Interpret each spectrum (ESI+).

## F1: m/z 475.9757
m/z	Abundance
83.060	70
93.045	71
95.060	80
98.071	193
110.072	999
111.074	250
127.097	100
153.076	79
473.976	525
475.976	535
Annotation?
Low-mass fragments fit 127.097 C5H11N4+, 98.071 C4H8N3+, 95.060 C5H7N2+, 93.045 C5H5N2+, 83.060 C4H7N2+. Elutes at 364 s.

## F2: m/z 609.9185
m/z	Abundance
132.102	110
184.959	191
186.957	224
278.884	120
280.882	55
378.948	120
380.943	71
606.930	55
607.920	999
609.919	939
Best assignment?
Likely inorganic or metal-containing ion. Elutes at 367 s.

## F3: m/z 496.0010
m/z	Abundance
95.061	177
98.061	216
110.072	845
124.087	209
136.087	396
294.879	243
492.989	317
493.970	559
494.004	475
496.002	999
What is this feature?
Low-mass fragments fit 136.087 C7H10N3+, 124.087 C6H10N3+, 98.061 C5H8NO+, 95.061 C5H7N2+. Elutes at 378 s.

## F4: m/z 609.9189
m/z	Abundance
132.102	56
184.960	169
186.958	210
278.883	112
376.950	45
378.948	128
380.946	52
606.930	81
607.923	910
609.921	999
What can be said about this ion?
Likely inorganic or metal-containing ion. Elutes at 373 s.

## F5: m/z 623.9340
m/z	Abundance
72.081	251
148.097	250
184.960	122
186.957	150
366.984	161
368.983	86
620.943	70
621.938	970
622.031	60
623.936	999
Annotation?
Likely inorganic or metal-containing ion. Elutes at 378 s.

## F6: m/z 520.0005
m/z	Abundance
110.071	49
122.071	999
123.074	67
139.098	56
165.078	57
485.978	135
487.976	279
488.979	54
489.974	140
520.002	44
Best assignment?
Losses from the precursor: CH4O to 487.976. Low-mass fragments fit 139.098 C6H11N4+, 122.071 C6H8N3+. Elutes at 376 s.

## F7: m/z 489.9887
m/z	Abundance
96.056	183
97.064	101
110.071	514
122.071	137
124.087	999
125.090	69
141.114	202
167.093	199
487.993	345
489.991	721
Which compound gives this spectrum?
Low-mass fragments fit 141.114 C6H13N4+, 124.087 C6H10N3+. Elutes at 378 s.

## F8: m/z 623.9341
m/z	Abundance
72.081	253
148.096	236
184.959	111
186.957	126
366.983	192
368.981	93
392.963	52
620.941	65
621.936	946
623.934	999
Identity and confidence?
Likely inorganic or metal-containing ion. Elutes at 366 s.

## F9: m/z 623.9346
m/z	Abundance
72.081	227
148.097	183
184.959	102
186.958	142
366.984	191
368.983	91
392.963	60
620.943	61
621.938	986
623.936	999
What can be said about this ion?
Likely inorganic or metal-containing ion. Elutes at 373 s.

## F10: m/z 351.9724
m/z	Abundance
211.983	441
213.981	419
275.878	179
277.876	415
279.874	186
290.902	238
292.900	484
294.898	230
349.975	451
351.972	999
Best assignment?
Likely inorganic or metal-containing ion. Elutes at 367 s.

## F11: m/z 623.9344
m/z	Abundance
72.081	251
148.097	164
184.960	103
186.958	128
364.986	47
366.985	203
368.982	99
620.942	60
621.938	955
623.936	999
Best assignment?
Likely inorganic or metal-containing ion. Elutes at 371 s.

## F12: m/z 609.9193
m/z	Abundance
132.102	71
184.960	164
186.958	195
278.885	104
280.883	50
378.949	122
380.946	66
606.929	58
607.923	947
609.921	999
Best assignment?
Likely inorganic or metal-containing ion. Elutes at 374 s.

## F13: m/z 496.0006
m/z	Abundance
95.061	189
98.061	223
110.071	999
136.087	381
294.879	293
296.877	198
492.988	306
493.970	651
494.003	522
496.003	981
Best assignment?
Low-mass fragments fit 136.087 C7H10N3+, 98.061 C5H8NO+, 95.061 C5H7N2+. Elutes at 376 s.

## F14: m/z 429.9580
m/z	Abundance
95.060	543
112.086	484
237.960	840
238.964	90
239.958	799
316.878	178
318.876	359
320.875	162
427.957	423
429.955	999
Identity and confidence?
Likely inorganic or metal-containing ion. Elutes at 361 s.

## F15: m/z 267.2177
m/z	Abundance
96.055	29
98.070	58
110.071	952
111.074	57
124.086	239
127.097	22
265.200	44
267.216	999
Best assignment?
Formula candidates: C14H27N4O+ 0.30. Low-mass fragments fit 110.071 C5H8N3+. Possible markers: 110.071 (histidine immonium). Elutes at 358 s.

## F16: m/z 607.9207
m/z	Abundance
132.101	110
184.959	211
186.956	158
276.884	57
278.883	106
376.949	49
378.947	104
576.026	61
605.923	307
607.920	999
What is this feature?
Likely inorganic or metal-containing ion. Elutes at 365 s.

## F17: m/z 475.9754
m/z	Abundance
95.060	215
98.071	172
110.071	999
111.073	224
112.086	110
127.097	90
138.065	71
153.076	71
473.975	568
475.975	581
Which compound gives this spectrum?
Low-mass fragments fit 112.086 C5H10N3+, 110.071 C5H8N3+, 98.071 C4H8N3+, 95.060 C5H7N2+. Possible markers: 110.071 (histidine immonium). Elutes at 362 s.

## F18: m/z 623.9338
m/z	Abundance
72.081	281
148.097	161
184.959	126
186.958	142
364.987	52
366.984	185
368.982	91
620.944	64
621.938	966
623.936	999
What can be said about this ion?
Likely inorganic or metal-containing ion. Elutes at 369 s.

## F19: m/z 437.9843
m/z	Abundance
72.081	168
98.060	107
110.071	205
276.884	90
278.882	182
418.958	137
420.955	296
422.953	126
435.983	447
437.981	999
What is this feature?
Likely inorganic or metal-containing ion. Elutes at 361 s.

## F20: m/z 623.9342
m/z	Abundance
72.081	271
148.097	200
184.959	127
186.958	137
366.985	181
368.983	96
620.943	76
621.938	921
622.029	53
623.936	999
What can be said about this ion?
Likely inorganic or metal-containing ion. Elutes at 374 s.

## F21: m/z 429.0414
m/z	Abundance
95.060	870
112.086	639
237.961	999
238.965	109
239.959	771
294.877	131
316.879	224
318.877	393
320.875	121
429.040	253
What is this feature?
Likely inorganic or metal-containing ion. Elutes at 356 s.

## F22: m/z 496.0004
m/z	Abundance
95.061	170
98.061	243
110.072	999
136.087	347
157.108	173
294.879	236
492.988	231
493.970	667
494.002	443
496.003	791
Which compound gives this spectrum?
Low-mass fragments fit 157.108 C6H13N4O+, 136.087 C7H10N3+, 98.061 C5H8NO+, 95.061 C5H7N2+. Elutes at 375 s.

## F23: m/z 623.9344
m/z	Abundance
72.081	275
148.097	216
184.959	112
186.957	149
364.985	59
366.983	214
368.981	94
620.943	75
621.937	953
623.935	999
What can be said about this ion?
Likely inorganic or metal-containing ion. Elutes at 367 s.

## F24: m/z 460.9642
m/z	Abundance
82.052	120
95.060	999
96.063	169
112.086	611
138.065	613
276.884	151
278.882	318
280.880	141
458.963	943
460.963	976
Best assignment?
Low-mass fragments fit 95.060 C5H7N2+. Elutes at 361 s.

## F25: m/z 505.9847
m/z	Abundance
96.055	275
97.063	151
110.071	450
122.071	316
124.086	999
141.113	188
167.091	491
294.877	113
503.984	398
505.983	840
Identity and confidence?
Low-mass fragments fit 141.113 C6H13N4+, 124.086 C6H10N3+, 122.071 C6H8N3+, 110.071 C5H8N3+, 96.055 C4H6N3+. Possible markers: 110.071 (histidine immonium). Elutes at 363 s.

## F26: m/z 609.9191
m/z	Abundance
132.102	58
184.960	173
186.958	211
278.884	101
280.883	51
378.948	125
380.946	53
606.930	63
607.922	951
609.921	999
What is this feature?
Likely inorganic or metal-containing ion. Elutes at 376 s.

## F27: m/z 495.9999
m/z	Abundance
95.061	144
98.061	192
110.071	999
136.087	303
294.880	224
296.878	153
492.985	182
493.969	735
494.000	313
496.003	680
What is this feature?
Low-mass fragments fit 136.087 C7H10N3+, 110.071 C5H8N3+, 98.061 C5H8NO+, 95.061 C5H7N2+. Possible markers: 110.071 (histidine immonium). Elutes at 373 s.

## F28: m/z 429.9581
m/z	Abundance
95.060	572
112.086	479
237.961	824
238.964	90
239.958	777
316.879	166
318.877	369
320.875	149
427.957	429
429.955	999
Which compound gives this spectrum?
Likely inorganic or metal-containing ion. Elutes at 357 s.

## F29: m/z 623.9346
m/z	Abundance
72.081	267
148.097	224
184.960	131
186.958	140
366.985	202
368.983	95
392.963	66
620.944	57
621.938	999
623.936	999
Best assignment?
Likely inorganic or metal-containing ion. Elutes at 376 s.

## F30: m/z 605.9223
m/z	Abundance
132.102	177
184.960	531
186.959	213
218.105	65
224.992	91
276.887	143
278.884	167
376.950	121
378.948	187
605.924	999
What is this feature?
[M+H]+ of C20H22Br3N3O4; best candidate, uncertain: NCCCOc1c(Br)cc(CCNC(=O)C(Cc2ccc(O)c(Br)c2)=NO)cc1Br. Likely class: Phenol ethers. Elutes at 377 s.
Peak assignments: 605.924 precursor; 376.950 C12H15Br2N2O2+; 224.992 C10H10BrO+; 218.105 C12H14N2O2+•; 184.960 C7H6BrO+; 132.102 C6H14NO2+
Structure candidates for C20H22Br3N3O4 [M+H]+, most likely first: NCCCOc1c(Br)cc(CCNC(=O)C(Cc2ccc(O)c(Br)c2)=NO)cc1Br 68%; NCCc1cc(Br)c(OCCCNC(=O)C(Cc2ccc(O)c(Br)c2)=NO)c(Br)c1 (in silico) 3%; something else 29%

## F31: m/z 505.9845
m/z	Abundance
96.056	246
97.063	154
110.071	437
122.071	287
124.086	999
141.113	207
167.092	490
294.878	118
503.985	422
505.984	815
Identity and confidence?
Low-mass fragments fit 124.086 C6H10N3+, 110.071 C5H8N3+, 96.056 C4H6N3+. Possible markers: 110.071 (histidine immonium). Elutes at 364 s.

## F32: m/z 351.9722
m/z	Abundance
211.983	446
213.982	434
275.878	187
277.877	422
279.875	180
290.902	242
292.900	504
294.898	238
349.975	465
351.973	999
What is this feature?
Likely inorganic or metal-containing ion. Elutes at 371 s.

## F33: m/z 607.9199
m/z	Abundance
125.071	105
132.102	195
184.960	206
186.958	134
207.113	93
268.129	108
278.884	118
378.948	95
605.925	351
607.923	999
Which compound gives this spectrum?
Likely inorganic or metal-containing ion. Elutes at 370 s.

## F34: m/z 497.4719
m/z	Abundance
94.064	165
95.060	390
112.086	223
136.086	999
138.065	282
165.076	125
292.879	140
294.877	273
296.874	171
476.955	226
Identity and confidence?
Low-mass fragments fit 95.060 C5H7N2+, 94.064 C6H8N+. Elutes at 360 s.

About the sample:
Sample origin: Verongula (sponge)
Setting: Florida Keys
Extract: dichloromethane-methanol (1:1)
Material: frozen sponge tissue
Method: C18 reversed phase, positive ESI, Bruker ImpactII Qq-TOF
Data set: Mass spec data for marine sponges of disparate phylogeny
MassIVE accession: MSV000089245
